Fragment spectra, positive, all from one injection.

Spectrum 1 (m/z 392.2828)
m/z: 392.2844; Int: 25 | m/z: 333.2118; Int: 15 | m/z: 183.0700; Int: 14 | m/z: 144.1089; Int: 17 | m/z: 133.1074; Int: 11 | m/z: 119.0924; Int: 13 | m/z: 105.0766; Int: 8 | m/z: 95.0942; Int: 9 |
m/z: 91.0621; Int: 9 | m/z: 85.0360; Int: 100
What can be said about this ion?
Tentative composition C23H38NO4+. This scan alone may not settle the call. RT 364 s.

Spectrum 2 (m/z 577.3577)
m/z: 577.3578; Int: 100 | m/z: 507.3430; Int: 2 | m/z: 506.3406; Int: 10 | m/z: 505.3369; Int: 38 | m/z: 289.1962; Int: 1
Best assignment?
Likely formula C27H54O11 ([M+Na]+, ion C27H54NaO11+). Likely class: Organooxygen compounds. Another ion of the same compound would help confirm this. Confidence 0.84. RT 327 s.

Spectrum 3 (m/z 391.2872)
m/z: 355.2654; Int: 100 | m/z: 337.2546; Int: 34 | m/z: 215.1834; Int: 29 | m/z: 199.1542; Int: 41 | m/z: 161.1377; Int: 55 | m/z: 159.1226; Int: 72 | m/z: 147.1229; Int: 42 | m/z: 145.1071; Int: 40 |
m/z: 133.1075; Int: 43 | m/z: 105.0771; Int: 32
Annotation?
Likely formula C24H38O4 ([M+H]+, ion C24H39O4+). Much of the strong signal is not assigned to this ion. RT 341 s.

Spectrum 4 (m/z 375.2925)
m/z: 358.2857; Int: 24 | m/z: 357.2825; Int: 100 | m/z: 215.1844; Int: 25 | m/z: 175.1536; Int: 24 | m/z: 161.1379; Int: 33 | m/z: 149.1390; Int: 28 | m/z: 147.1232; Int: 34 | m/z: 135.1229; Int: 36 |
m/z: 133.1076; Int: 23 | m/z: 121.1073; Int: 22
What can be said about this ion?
The ion is C24H39O3+. Much of the strong signal is not assigned to this ion. RT 366 s.

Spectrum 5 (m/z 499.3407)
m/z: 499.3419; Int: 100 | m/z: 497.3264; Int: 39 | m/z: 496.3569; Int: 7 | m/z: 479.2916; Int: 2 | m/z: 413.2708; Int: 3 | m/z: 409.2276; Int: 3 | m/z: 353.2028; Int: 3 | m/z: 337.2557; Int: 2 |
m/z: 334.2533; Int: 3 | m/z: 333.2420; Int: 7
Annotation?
Tentative composition C29H48NaO5+. This scan alone may not settle the call. RT 342 s.

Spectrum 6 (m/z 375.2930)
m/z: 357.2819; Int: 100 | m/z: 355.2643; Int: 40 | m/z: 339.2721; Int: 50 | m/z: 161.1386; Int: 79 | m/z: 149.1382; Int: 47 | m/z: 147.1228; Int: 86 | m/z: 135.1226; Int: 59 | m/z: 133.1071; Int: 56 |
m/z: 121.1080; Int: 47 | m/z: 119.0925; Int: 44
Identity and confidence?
The ion is C24H39O3+. Much of the strong signal is not assigned to this ion. RT 348 s.

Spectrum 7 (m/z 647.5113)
m/z: 298.2496; Int: 6 | m/z: 297.2463; Int: 27 (C18H33O3+) | m/z: 280.2398; Int: 23 | m/z: 279.2361; Int: 100 (C18H31O2+) | m/z: 262.2290; Int: 5 | m/z: 261.2264; Int: 21 | m/z: 243.2155; Int: 7 | m/z: 123.1235; Int: 6 |
m/z: 109.1077; Int: 6 | m/z: 95.0928; Int: 5
Identity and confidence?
Tentative composition C36H71O9+. Confidence 0.57. RT 374 s.

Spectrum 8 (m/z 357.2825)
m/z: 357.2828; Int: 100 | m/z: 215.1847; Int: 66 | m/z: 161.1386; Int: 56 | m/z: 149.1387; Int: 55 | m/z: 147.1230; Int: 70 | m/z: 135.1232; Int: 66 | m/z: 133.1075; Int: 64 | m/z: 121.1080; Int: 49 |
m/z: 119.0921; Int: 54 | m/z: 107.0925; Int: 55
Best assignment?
Tentative composition C24H37O2+. This scan alone may not settle the call. Much of the strong signal is not assigned to this ion. RT 367 s.

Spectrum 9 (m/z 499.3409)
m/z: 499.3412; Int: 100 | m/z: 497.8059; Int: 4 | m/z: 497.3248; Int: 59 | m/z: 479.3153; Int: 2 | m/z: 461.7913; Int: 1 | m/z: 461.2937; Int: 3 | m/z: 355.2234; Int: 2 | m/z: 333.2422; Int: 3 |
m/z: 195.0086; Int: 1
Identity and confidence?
Tentative formulas, best first: C26H47N2O7+ (score 0.11, explains 63%). RT 377 s.

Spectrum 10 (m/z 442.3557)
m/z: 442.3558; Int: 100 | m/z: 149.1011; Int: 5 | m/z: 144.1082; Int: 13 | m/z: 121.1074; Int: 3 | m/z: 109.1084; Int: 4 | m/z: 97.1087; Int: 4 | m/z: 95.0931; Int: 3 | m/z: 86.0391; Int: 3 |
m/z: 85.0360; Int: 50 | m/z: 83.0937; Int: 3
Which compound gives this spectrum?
Tentative composition C25H48NO5+. This scan alone may not settle the call. RT 342 s.

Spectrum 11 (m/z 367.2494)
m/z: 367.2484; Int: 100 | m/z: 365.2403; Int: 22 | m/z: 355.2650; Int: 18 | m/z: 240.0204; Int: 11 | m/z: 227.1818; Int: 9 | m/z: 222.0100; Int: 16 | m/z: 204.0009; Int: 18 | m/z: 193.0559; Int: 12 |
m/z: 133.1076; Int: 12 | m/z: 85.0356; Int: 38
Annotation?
Tentative composition C21H35O5+. This scan alone may not settle the call. Much of the strong signal is not assigned to this ion. RT 358 s.

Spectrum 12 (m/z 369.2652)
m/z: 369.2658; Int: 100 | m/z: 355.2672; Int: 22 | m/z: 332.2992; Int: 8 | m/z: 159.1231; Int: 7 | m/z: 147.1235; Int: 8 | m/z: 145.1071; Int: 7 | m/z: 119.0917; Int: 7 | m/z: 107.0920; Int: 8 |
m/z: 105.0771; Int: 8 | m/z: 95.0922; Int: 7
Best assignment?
By mass alone: 147.1235 C5H15N4O+. RT 330 s.

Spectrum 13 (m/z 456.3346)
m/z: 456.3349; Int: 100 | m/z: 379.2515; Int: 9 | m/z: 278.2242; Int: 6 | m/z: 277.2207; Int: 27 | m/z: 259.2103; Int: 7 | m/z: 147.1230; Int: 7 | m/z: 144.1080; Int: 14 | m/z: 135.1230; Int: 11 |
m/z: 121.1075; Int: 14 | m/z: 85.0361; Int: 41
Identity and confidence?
Tentative composition C25H46NO6+. RT 337 s.

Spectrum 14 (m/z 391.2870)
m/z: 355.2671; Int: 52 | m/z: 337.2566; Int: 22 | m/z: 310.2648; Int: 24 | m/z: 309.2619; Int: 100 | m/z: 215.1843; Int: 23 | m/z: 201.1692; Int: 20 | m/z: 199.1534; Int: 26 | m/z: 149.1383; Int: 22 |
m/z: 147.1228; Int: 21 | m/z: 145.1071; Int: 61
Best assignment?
The ion is C24H39O4+. This scan alone may not settle the call. Much of the strong signal is not assigned to this ion. RT 350 s.

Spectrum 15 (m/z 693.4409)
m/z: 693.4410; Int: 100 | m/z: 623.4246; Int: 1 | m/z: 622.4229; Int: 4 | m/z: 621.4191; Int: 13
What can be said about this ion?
Likely formula C33H66O13 ([M+Na]+, ion C33H66NaO13+). Another ion of the same compound would help confirm this. Confidence 0.87. RT 365 s.

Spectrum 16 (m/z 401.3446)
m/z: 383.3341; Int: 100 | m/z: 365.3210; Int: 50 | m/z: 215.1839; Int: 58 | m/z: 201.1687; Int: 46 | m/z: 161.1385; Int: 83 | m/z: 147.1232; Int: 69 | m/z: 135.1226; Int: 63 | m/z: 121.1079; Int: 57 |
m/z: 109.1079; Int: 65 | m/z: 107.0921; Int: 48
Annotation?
The ion is C27H45O2+. Much of the strong signal is not assigned to this ion. RT 354 s.

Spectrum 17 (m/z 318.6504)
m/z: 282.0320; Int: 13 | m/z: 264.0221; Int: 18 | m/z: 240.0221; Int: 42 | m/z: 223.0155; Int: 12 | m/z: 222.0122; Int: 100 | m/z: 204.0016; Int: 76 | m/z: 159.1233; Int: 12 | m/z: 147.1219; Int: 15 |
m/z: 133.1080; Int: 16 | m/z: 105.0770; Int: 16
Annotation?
Not annotated. RT 355 s.

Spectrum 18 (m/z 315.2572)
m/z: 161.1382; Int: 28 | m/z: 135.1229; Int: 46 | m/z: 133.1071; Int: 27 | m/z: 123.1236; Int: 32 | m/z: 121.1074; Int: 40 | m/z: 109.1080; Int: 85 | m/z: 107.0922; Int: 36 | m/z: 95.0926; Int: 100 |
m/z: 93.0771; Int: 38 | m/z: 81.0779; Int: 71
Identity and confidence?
Likely formula C18H34O4 ([M+H]+, ion C18H35O4+). Much of the strong signal is not assigned to this ion. RT 345 s.

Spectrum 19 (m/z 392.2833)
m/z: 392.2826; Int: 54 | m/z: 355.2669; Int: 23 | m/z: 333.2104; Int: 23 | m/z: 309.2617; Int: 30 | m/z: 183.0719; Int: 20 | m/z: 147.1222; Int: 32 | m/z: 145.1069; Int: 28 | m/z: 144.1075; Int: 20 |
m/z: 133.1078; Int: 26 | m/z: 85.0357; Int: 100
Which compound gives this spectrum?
Tentative composition C23H38NO4+. This scan alone may not settle the call. Much of the strong signal is not assigned to this ion. RT 359 s.

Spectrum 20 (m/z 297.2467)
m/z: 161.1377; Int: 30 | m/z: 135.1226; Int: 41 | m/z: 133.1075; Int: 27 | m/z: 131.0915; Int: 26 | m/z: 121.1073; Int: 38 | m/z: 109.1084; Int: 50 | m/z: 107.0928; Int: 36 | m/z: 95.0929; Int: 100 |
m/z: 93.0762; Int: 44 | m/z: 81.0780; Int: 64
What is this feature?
Tentative composition C18H33O3+. Much of the strong signal is not assigned to this ion. RT 344 s.

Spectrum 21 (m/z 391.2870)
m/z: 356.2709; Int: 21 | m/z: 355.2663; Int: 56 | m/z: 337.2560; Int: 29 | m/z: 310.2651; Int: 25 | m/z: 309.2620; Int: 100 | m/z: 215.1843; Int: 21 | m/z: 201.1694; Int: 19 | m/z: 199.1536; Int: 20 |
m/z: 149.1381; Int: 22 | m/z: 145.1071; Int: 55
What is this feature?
The ion is C24H39O4+. This scan alone may not settle the call. Much of the strong signal is not assigned to this ion. RT 349 s.

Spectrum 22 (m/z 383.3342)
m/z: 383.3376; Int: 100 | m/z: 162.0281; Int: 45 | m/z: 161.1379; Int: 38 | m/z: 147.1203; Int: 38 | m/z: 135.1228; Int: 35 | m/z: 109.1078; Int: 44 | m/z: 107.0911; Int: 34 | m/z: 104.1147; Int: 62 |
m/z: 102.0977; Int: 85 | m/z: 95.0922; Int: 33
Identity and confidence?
The ion is C27H43O+. This scan alone may not settle the call. Much of the strong signal is not assigned to this ion. RT 354 s.

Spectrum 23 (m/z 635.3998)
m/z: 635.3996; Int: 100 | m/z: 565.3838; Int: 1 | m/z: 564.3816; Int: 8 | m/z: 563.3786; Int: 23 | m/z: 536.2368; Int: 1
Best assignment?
Likely formula C30H60O12 ([M+Na]+, ion C30H60NaO12+). Another ion of the same compound would help confirm this. Confidence 0.78. RT 347 s.

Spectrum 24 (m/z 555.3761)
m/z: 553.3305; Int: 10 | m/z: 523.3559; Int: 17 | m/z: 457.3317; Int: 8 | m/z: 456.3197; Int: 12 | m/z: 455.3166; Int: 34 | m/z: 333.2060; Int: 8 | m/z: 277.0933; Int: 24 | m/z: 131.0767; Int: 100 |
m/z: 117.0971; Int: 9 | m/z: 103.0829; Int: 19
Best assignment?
Tentative composition C27H55O11+. Another ion of the same compound would help confirm this. Much of the strong signal is not assigned to this ion. RT 328 s.

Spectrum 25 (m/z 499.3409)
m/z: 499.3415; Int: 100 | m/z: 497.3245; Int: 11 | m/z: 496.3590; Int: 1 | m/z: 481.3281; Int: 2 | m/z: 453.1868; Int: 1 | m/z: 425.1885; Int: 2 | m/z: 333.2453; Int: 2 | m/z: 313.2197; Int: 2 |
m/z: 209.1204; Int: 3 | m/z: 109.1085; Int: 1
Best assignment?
Tentative composition C29H48NaO5+. This scan alone may not settle the call. RT 335 s.

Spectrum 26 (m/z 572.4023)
m/z: 506.3392; Int: 2 | m/z: 505.3371; Int: 100 (C26H49O9+) | m/z: 492.3357; Int: 2 | m/z: 471.2823; Int: 2 | m/z: 189.1166; Int: 4 | m/z: 175.1391; Int: 2 | m/z: 132.0804; Int: 4 | m/z: 131.0766; Int: 45 |
m/z: 117.0986; Int: 3 | m/z: 103.0825; Int: 8
What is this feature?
Likely formula C27H54O11 ([M+NH4]+, ion C27H58NO11+). This scan alone may not settle the call. Confidence 0.90. RT 328 s.
Structure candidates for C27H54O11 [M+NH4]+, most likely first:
CC(O)COC(C)COC(C)COC(C)COC(C)COC(C)COC(C)COC(C)COC(C)C(=O)O (in silico), p=19%
CC(O)COC(C)COC(C)COC(C)C(=O)OC(C)COC(C)COC(C)COC(C)COC(C)CO, p=6%
CC(O)COC(C)COC(C)COC(C)COC(C)COC(C)COC(C)COC(C)COCCC(=O)O, p=3%
none of these, p=72%

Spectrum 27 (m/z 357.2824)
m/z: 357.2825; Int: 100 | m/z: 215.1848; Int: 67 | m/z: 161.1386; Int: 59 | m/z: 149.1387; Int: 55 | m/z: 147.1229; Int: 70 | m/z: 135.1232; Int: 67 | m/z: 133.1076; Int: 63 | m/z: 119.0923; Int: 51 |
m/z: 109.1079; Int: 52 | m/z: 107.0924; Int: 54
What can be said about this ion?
Tentative composition C24H37O2+. This scan alone may not settle the call. Much of the strong signal is not assigned to this ion. RT 368 s.

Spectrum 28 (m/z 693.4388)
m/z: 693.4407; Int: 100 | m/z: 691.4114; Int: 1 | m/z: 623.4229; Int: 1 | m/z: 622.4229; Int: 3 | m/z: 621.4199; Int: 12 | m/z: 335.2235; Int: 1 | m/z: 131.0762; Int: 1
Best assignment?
Tentative composition C33H66NaO13+. Another ion of the same compound would help confirm this. Confidence 0.55. RT 361 s.

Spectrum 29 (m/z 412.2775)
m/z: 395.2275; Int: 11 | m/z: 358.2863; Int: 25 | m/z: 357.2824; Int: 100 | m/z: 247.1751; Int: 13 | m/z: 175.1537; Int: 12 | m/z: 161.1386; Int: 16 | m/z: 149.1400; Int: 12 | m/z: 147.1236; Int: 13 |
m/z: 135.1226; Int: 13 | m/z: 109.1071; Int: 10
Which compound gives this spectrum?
By mass alone: 149.1400 C5H17N4O+, 147.1236 C5H15N4O+. RT 369 s.

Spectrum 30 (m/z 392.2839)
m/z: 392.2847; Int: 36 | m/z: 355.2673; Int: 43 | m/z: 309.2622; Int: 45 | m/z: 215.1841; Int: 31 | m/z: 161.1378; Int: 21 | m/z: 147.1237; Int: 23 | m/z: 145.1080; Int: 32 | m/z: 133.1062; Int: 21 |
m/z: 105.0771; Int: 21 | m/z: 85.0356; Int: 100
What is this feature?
Tentative composition C23H38NO4+. This scan alone may not settle the call. Much of the strong signal is not assigned to this ion. RT 358 s.

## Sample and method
Sample origin: Mus musculus
Instrument: impact
Preparation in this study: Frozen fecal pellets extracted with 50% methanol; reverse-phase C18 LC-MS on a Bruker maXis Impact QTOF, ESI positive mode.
Method: LC-MS C18 positive ESI, maXis Impact
Infection phase: post
Health: healthy
Material: feces
Treatment: uninfected control
Latitude and longitude as deposited: 32.84 N, 117.26 W
Time: day 10 post-infection
Extract: 50% methanol
Keywords: Chagas, fecal, Trypanosoma cruzi
